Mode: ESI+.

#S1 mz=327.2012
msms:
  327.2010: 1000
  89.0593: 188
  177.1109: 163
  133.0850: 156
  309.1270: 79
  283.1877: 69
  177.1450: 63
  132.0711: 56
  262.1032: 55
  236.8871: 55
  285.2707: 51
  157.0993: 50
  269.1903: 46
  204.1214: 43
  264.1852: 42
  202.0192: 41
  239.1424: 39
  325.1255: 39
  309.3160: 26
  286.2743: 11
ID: [M+H]+ of C14H30O8; a weak lead is heptaethylene glycol, OCCOCCOCCOCCOCCOCCOCCO or something close to it. Elutes at 135 s.

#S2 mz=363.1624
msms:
  363.1620: 1000  # C15H24N4NaO5+ precursor
  305.1599: 163
  261.0768: 47
  173.1355: 44
  191.1267: 43
  187.1074: 38
  346.3462: 36
  317.1617: 34  # C14H22N4NaO3+ (CH2O2 lost)
  301.2534: 33
  318.1718: 33
  347.1715: 31
  170.0895: 27  # C5H13N3NaO2+
  317.0518: 26
  332.1606: 26
ID: Best ion formula, uncertain: C15H24N4NaO5+. Another ion of the same compound would help confirm this. Confidence 0.74. Elutes at 137 s.

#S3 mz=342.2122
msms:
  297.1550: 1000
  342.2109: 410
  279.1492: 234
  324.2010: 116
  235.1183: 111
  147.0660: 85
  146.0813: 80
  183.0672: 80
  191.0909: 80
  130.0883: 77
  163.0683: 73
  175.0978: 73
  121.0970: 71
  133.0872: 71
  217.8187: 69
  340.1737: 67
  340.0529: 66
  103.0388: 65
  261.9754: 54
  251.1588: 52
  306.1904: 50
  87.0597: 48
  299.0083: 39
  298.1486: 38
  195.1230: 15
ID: Mass differences fit H2O to 324.2010, C2H7N to 297.1550. Elutes at 131 s.

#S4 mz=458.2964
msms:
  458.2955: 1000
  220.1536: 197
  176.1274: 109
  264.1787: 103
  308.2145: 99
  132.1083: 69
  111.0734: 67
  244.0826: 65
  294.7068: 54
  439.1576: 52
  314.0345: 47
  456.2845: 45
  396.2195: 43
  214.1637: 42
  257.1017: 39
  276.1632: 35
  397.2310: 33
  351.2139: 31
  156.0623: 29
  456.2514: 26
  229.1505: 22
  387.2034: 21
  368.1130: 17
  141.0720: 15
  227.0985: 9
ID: Best ion formula, uncertain: C20H44NO10+. A better scan would help confirm this. Elutes at 136 s.

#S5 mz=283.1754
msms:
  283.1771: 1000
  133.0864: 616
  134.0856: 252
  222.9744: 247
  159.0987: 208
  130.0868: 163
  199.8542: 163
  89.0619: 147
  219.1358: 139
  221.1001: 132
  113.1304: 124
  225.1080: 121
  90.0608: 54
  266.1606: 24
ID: Ion formula C12H27O7+; adduct and structure open. A better scan would help confirm this. Elutes at 116 s.

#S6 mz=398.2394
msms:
  398.2343: 1000  # C17H36NO9+ precursor
  204.1221: 415  # C9H18NO4+
  160.0967: 316  # C7H14NO3+
  248.1467: 269  # C11H22NO5+
  354.2165: 258
  336.2041: 243  # C15H30NO7+ (C2H6O2 lost)
  370.2479: 170
  205.1246: 137
  292.1747: 135  # C13H26NO6+
  230.0709: 92
  278.1714: 82
  116.0729: 82
  380.2301: 76  # C17H34NO8+ (H2O lost)
  132.1020: 75  # C6H14NO2+
  361.1790: 70
  176.1256: 68
  293.1815: 66
  114.0917: 55  # C6H12NO+
  188.0953: 55
  289.1628: 50  # C14H25O6+
  248.7721: 50
  382.2140: 48
  321.1265: 44
  133.0845: 43  # C6H13O3+
  249.1484: 42
  384.2239: 41  # C16H34NO9+ (CH2 lost)
  381.3354: 38
  248.0749: 33
ID: Ion C17H36NO9+, likely [M+H]+ of C17H35NO9; structure open. A better scan would help confirm this. Confidence 0.88. Elutes at 143 s.
Chance of each structure for C17H35NO9 [M+H]+: O=CN(CCOCCOCCOCCO)CCOCCOCCOCCO (in silico): 0.10 | something else: 0.90

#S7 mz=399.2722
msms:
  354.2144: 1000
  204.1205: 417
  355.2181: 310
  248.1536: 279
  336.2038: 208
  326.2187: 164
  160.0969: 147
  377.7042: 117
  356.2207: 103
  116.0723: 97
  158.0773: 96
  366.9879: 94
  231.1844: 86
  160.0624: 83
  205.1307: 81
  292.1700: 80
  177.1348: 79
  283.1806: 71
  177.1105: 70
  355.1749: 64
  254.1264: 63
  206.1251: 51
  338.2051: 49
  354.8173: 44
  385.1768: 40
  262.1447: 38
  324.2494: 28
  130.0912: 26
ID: Mass differences fit C2H7N to 354.2144. Small ions: 116.0723 C5H10NO2+. Elutes at 135 s.

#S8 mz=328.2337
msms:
  283.1754: 1000  # C12H27O7+ (C2H7N lost)
  328.2331: 856  # C14H34NO7+ precursor
  284.1781: 172
  177.1109: 57  # C8H17O4+
  133.0850: 47  # C6H13O3+
  89.0639: 33
  311.1890: 30
  285.1791: 29
  103.0359: 24
  325.3998: 22
  134.0896: 22
  195.1258: 22
  239.1584: 21
  310.1903: 21
  95.0485: 20
  147.0677: 18
  167.0280: 17
  177.0864: 17
  310.1208: 15
  131.0355: 15
  242.2104: 14
  282.1887: 14
  295.1381: 14
  283.0390: 13
  265.1288: 13
  285.3003: 12
  262.0018: 12
  285.2684: 12
ID: [M+NH4]+ of C14H30O7; best candidate, uncertain: CCOCCOCCOCCOCCOCCOCCO. Likely class: Organooxygen compounds. A better scan would help confirm this. Confidence 0.57. Elutes at 129 s.
Chance of each structure for C14H30O7 [M+NH4]+: CCOCCOCCOCCOCCOCCOCCO: 0.57 | something else: 0.43

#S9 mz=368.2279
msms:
  218.1387: 1000  # C10H20NO4+
  368.2258: 724  # C16H34NO8+ precursor
  262.1638: 684  # C12H24NO5+
  174.1139: 662  # C8H16NO3+
  340.1984: 483  # C14H30NO8+ (C2H4 lost)
  157.1042: 477
  151.1352: 420
  86.0576: 376
  130.0861: 307  # C6H12NO2+
  285.2789: 304
  267.1570: 257  # C15H23O4+
  354.2177: 254
  262.2153: 232
  263.1668: 229
  333.0928: 226
  350.2085: 210
  219.1460: 204
  351.2111: 204
  366.3239: 201
  264.1648: 157
  240.1461: 147  # C9H22NO6+
  306.1978: 138
  300.3023: 119
  323.0371: 63
  322.9359: 53
  323.2932: 44
ID: [M+CH3CN+H]+ of C14H30O8; a weak lead is heptaethylene glycol, OCCOCCOCCOCCOCCOCCOCCO or something close to it. Another ion of the same compound would help confirm this. Confidence 0.50. Elutes at 142 s.

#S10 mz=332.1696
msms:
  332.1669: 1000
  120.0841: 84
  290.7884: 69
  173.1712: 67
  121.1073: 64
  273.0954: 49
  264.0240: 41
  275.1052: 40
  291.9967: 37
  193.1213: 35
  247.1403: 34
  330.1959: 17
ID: Best ion formula, uncertain: C13H27NNaO7+. Another ion of the same compound would help confirm this. Elutes at 133 s.

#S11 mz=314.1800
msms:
  297.1542: 1000  # C12H25O8+ (NH3 lost)
  103.0396: 198  # C4H7O3+
  175.0963: 164
  133.0850: 159  # C6H13O3+
  314.1776: 111  # C12H28NO8+ precursor
  251.1447: 90
  279.1433: 87  # C12H23O7+ (H2O + NH3 lost)
  283.1694: 70
  104.0376: 59
  251.1088: 44
  191.0884: 42
  297.3064: 41
  89.0574: 41
  251.1926: 40
  252.1559: 40
  165.0770: 38
  298.1737: 37
  298.1537: 35
  103.0753: 33
  287.9925: 30
  295.1569: 26
  129.1065: 25
  195.2409: 24
  299.1550: 23
  131.0696: 22
  295.1120: 22
  304.1898: 22
  103.1000: 20
ID: Ion C12H28NO8+, likely [M+NH4]+ of C12H24O8; structure open. A better scan would help confirm this. Confidence 0.90. Elutes at 130 s.

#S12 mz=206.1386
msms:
  206.1386: 1000  # C9H20NO4+ precursor
  102.0538: 209  # C4H8NO2+
  189.1359: 137
  188.1252: 120
  170.1195: 113
  171.0996: 64  # C9H15O3+ (H2O + NH3 lost)
  165.0515: 44
  181.9510: 37
  189.1092: 32
  131.0916: 30
ID: [M+H]+ of C9H19NO4; a weak lead is Dexpanthenol, CC(C)(CO)C(O)C(=O)NCCCO or something close to it. A better scan would help confirm this. Confidence 0.62. Elutes at 138 s.
Chance of each structure for C9H19NO4 [M+H]+: Dexpanthenol, CC(C)(CO)C(O)C(=O)NCCCO: 0.45 | CC(NCCCCCC(=O)O)C(O)O: 0.13 | CCCC(O)C1NC(CO)C(O)C1O: 0.05 | something else: 0.37

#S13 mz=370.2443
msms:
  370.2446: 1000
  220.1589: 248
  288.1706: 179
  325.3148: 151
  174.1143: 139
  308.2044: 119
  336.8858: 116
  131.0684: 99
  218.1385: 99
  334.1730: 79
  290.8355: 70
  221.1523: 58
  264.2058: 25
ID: Best ion formula, uncertain: C16H36NO8+. A better scan would help confirm this. Elutes at 117 s.

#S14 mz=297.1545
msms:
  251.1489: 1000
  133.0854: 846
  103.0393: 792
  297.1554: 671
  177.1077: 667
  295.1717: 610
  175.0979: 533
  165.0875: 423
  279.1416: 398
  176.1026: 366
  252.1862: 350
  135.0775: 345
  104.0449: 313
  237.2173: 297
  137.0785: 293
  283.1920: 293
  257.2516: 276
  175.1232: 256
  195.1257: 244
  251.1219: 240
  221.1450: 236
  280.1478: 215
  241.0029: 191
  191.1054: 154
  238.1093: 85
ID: Mass differences fit H2O to 279.1416, CH2O2 to 251.1489. Ranked ion formulas (unconfirmed): C13H21N4O4+ 0.25. Elutes at 132 s.

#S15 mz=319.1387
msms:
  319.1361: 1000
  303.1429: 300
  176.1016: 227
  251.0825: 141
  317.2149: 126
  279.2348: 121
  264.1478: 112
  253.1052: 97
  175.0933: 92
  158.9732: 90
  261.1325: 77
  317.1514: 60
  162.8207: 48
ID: Best ion formula, uncertain: C12H24NaO8+. Another ion of the same compound would help confirm this. Elutes at 123 s.

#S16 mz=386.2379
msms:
  386.2366: 1000  # C20H33N3NaO3+ precursor
  341.1816: 530  # C18H26N2NaO3+ (C2H7N lost)
  235.1213: 100
  133.0891: 97
  368.2324: 93  # C20H31N3NaO2+ (H2O lost)
  221.1323: 87
  342.1793: 75  # C17H25N3NaO3+ (C3H8 lost)
  370.2107: 74  # C19H29N3NaO3+ (CH4 lost)
  343.1835: 73
  350.1331: 57
  323.1790: 50
  295.1734: 48
  89.0578: 45
  262.1334: 44
  292.6778: 43
  191.0915: 42
  367.7106: 41
  104.0363: 40
  341.1191: 40
  353.1568: 38
  279.1436: 36
  313.1833: 35
  278.9047: 35
  325.1860: 34  # C18H26N2NaO2+ (C2H7NO lost)
  259.1118: 32
  207.1193: 32
  341.2630: 31
  177.1121: 29
ID: Best ion formula, uncertain: C20H33N3NaO3+. A better scan would help confirm this. Confidence 0.69. Elutes at 143 s.

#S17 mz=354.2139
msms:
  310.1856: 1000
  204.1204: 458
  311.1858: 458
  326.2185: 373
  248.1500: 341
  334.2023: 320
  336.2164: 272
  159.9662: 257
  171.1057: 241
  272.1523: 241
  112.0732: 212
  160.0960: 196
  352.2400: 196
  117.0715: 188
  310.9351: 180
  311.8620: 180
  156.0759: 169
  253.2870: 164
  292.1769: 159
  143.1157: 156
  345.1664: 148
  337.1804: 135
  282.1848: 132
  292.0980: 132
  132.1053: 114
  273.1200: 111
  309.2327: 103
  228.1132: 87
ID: Ion formula C15H32NO8+; adduct and structure open. A better scan would help confirm this. Elutes at 132 s.

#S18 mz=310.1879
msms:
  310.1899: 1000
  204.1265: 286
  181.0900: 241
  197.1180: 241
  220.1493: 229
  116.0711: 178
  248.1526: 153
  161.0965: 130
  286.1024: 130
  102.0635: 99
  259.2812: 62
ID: Small ions: 116.0711 C5H10NO2+. Elutes at 121 s.

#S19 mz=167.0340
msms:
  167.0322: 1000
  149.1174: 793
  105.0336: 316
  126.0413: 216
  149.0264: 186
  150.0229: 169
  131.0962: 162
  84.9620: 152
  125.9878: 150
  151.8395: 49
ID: Ion C8H7O4+, likely [M+H]+ of C8H6O4; structure open. Elutes at 132 s.

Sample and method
Sample origin: Homo sapiens
MS platform: maXis
Study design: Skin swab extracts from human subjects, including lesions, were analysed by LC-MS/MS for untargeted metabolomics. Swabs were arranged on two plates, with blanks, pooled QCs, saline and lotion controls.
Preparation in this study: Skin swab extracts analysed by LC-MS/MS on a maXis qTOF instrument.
Sample metadata: material: skin swab extract
Data set: skin swabs
